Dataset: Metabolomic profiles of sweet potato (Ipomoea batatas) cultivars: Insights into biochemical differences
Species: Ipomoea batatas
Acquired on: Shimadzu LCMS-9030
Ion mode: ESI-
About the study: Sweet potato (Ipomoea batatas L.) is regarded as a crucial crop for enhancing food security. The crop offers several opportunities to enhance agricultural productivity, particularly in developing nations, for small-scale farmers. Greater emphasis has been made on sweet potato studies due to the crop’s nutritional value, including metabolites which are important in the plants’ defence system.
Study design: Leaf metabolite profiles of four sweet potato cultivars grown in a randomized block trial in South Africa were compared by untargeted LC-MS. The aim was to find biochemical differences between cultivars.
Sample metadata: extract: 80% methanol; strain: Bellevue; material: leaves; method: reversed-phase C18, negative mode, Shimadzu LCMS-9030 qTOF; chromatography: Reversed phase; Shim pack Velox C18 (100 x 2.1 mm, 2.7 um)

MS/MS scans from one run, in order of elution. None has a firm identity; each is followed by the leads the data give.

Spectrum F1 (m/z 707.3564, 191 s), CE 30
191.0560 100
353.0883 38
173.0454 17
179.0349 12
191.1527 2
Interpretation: Ranked ion formulas (unconfirmed): C39H51N2O10- (96% of fragment height). The spectrum may be mixed.

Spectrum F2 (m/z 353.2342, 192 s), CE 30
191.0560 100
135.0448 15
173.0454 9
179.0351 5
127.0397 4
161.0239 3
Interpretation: The ion is C20H33O5-. Much of the strong signal is not assigned to this ion. The spectrum may be mixed.

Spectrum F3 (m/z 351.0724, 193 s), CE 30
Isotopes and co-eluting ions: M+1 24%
133.0287 100 C8H5O2-
191.0562 42
Interpretation: Likely Chlorogenoquinone (Not validated), O=C(C=CC1=CC(=O)C(=O)C=C1)OC1CC(O)(C(=O)O)CC(O)C1O or a close isomer (C16H16O9, [M-H]-). Class: Organooxygen compounds. Confidence 0.72.
Possible structures for C16H16O9 [M-H]- (probability): Chlorogenoquinone (Not validated), O=C(C=CC1=CC(=O)C(=O)C=C1)OC1CC(O)(C(=O)O)CC(O)C1O: 44%; not listed: 56%

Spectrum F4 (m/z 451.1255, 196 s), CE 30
191.0561 100 C7H11O6-
289.0713 40 C15H13O6-
245.0815 22 C14H13O4-
205.0517 11
173.0441 10
165.0185 10 C8H5O4-
179.0364 9
203.0707 8 C12H11O3-
109.0295 8 C6H5O2-
161.0257 7
Interpretation: [M-H]- of C21H24O11; a weak lead is Catechin-5-O-glucoside, OCC1OC(Oc2cc(O)cc3c2CC(O)C(c2ccc(O)c(O)c2)O3)C(O)C(O)C1O or something close to it. Class: Flavonoids. Confidence 0.51. The spectrum may be mixed.
Possible structures for C21H24O11 [M-H]- (probability): Catechin 7-O-glucopyranoside, OCC1OC(Oc2cc(O)c3c(c2)OC(c2ccc(O)c(O)c2)C(O)C3)C(O)C(O)C1O: 22%; Catechin-5-O-glucoside, OCC1OC(Oc2cc(O)cc3c2CC(O)C(c2ccc(O)c(O)c2)O3)C(O)C(O)C1O: 10%; Catechin 3-O-glucose, OCC1OC(OC2Cc3c(O)cc(O)cc3OC2c2ccc(O)c(O)c2)C(O)C(O)C1O: 3%; Catechin 3'-glucoside, OCC1OC(Oc2cc(C3Oc4cc(O)cc(O)c4CC3O)ccc2O)C(O)C(O)C1O: 3%; not listed: 62%

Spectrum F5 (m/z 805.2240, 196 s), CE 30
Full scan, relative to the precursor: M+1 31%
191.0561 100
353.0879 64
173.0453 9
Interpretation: Best ion formula, uncertain: C34H43O22-. What was isolated is the M+2 isotope of that ion. Confidence 0.57.

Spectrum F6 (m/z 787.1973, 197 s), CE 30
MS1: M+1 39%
787.1954 100 C33H39O22- precursor
625.1411 89 C27H29O17-
462.0818 36 C21H18O12-•
Interpretation: Likely formula C33H40O22 ([M-H]-, ion C33H39O22-). Class: Flavonoids. Confidence 0.86.
Possible structures for C33H40O22 [M-H]- (probability): O=c1c(OC2OC(CO)C(O)C(O)C2OC2OC(CO)C(O)C(O)C2O)c(-c2ccc(O)c(O)c2)oc2cc(OC3OC(CO)C(O)C(O)C3O)cc(O)c12: 13%; 6-Hydroxykaempferol-3,6,7-triglucoside, O=c1c(OC2OC(CO)C(O)C(O)C2O)c(-c2ccc(O)cc2)oc2cc(OC3OC(CO)C(O)C(O)C3O)c(OC3OC(CO)C(O)C(O)C3O)c(O)c12: 6%; Herbacetin-3-sophoroside-8--glucoside, O=c1c(OC2OC(CO)C(O)C(O)C2OC2OC(CO)C(O)C(O)C2O)c(-c2ccc(O)cc2)oc2c(OC3OC(CO)C(O)C(O)C3O)c(O)cc(O)c12: 4%; not listed: 77%

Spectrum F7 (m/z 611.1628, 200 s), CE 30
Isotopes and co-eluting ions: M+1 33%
371.0770 100 C19H15O8-
401.0877 52 C20H17O9-
141.5553 6
Interpretation: Likely formula C27H32O16 ([M-H]-, ion C27H31O16-). Confidence 0.95.
Possible structures for C27H32O16 [M-H]- (probability): Hydroxysafflor Yellow A, O=C1C(=C(O)C=Cc2ccc(O)cc2)C(O)=C(C2OC(CO)C(O)C(O)C2O)C(=O)C1(O)C1OC(CO)C(O)C(O)C1O: 5%; O=C(CC(=O)c1c(O)c(C2OC(CO)C(O)C(O)C2O)c(O)c(C2OC(CO)C(O)C(O)C2O)c1O)c1ccc(O)cc1: 4%; O=C1CC(O)(c2ccc(O)cc2)Oc2c1c(O)c(C1OC(CO)C(O)C(O)C1O)c(O)c2C1OC(CO)C(O)C(O)C1O: 4%; O=C1CC(c2ccc(O)c(O)c2)Oc2c1c(O)c(C1OC(CO)C(O)C(O)C1O)c(O)c2C1OC(CO)C(O)C(O)C1O (in silico): 3%; not listed: 84%

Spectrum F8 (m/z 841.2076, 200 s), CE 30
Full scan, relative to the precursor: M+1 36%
679.1538 100 C30H31O18-
517.1216 24 C21H25O15-
Interpretation: Likely formula C36H42O23 ([M-H]-, ion C36H41O23-). Confidence 0.70.

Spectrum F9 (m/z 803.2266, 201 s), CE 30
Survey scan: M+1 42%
641.1752 100
517.1214 75 C21H25O15-
299.0564 51 C16H11O6-
Interpretation: Best ion formula, uncertain: C34H43O22-. Confidence 0.79.

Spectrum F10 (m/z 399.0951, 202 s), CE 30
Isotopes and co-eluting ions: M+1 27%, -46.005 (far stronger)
191.0551 100 C7H11O6-
191.0338 16
176.0132 14
Interpretation: Best ion formula, uncertain: C17H19O11-. Confidence 0.75.

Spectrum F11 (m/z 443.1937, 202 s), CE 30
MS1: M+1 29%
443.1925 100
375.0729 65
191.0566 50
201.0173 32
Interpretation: Best ion formula, uncertain: C21H31O10-. This scan alone may not settle the call.

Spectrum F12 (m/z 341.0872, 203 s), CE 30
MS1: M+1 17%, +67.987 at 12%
135.0446 100 C8H7O2-
179.0352 41 C9H7O4-
137.0243 2
Interpretation: Likely Caffeic acid 3-glucoside, O=C(O)C=Cc1ccc(O)c(OC2OC(CO)C(O)C(O)C2O)c1 or a close isomer (C15H18O9, [M-H]-). Class: Organooxygen compounds. Confidence 0.87.
Possible structures for C15H18O9 [M-H]- (probability): Glucocaffeic acid, O=C(O)C=Cc1ccc(OC2OC(CO)C(O)C(O)C2O)c(O)c1: 10%; Caffeic acid hexoside, O=C(C=Cc1ccc(O)c(O)c1)OC1OC(CO)C(O)C(O)C1O: 10%; Caffeic acid 3-glucoside, O=C(O)C=Cc1ccc(O)c(OC2OC(CO)C(O)C(O)C2O)c1: 6%; not listed: 74%

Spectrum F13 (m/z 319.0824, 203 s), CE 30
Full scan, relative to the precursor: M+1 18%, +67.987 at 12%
125.0238 100 C6H5O3-
164.0115 48
161.0234 36 C9H5O3-
165.0184 25 C8H5O4-
137.0242 24 C7H5O3-
Interpretation: Tentatively 4'-Methyl-epigallocatechin, COc1c(O)cc(C2Oc3cc(O)cc(O)c3CC2O)cc1O (C16H16O7, [M-H]-). Confidence 0.51.
Possible structures for C16H16O7 [M-H]- (probability): 4'-Methyl-epigallocatechin, COc1c(O)cc(C2Oc3cc(O)cc(O)c3CC2O)cc1O: 51%; COc1cc(C2Oc3cc(O)cc(O)c3CC2O)cc(O)c1O: 5%; not listed: 44%

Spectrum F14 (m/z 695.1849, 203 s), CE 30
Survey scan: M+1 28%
191.0561 100 C7H11O6-
353.0882 32 C16H17O9-
341.0876 19 C15H17O9-
179.0338 17
Interpretation: Likely formula C31H36O18 ([M-H]-, ion C31H35O18-). Confidence 0.78.

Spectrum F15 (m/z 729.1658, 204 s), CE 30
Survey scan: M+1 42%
375.0697 100 C16H16NaO9-
729.1597 5 C32H34NaO18- precursor
191.0547 5
Interpretation: The ion is C32H34NaO18-. Another ion of the same compound would help confirm this. Confidence 0.97.
